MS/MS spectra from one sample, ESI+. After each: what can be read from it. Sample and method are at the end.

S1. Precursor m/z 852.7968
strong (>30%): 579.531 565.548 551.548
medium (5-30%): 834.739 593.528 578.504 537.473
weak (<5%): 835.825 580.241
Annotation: Ion formula probably C53H106NO6+. RT = 28.6 min

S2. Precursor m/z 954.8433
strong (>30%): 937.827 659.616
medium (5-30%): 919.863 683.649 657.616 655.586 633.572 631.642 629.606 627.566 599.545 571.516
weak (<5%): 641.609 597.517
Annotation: Ion formula probably C61H112NO6+. RT = 28.6 min

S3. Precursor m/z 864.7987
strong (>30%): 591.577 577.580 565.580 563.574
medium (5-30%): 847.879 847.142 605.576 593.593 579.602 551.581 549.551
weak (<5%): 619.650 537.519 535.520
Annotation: Ion formula probably C54H106NO6+. This scan alone may not settle the call. RT = 28.6 min

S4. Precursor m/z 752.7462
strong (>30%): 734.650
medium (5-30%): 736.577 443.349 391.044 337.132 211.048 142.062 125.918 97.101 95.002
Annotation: Ion formula probably C48H98NO4+. RT = 28.6 min

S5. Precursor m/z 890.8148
strong (>30%): 603.538 591.566 [C39H75O3+]
medium (5-30%): 873.831 631.577 619.609 617.557 605.609 593.599 589.630 577.567 575.565 563.580
weak (<5%): 873.106 549.569
Annotation: Ion formula probably C56H108NO6+. This scan alone may not settle the call. Confidence 0.90. RT = 28.7 min

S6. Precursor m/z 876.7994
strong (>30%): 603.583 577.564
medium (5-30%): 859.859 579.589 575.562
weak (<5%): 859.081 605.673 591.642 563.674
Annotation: Ion formula probably C55H106NO6+. This scan alone may not settle the call. RT = 28.7 min

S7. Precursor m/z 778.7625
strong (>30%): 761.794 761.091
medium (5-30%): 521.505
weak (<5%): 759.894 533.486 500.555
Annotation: Ion formula probably C50H100NO4+. This scan alone may not settle the call. Much of the strong signal is not assigned to this ion. RT = 28.7 min

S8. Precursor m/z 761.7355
strong (>30%): 123.116 [C9H15+] 111.116 [C8H15+] 109.101 [C8H13+] 97.101 [C7H13+] 95.085 [C7H11+]
medium (5-30%): 495.345 165.164 [C12H21+] 151.147 [C11H19+] 149.132 [C11H17+] 137.133 [C10H17+] 135.116 [C10H15+] 125.132 [C9H17+] 121.101 [C9H13+] 107.085 [C8H11+]
Annotation: Ion formula probably C50H97O4+. RT = 28.7 min

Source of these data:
Source given for the study: soil microbial community
Mass spectrometer: LTQ Orbitrap Velos Pro
Study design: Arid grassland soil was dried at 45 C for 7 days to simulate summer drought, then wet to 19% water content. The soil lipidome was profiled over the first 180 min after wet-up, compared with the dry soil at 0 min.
Run details: method: LC-MS/MS positive mode, reversed-phase lipidomics; time: 10 min after wet-up; treatment: rewetting with water to 19% gravimetric water; material: arid grassland soil
Project: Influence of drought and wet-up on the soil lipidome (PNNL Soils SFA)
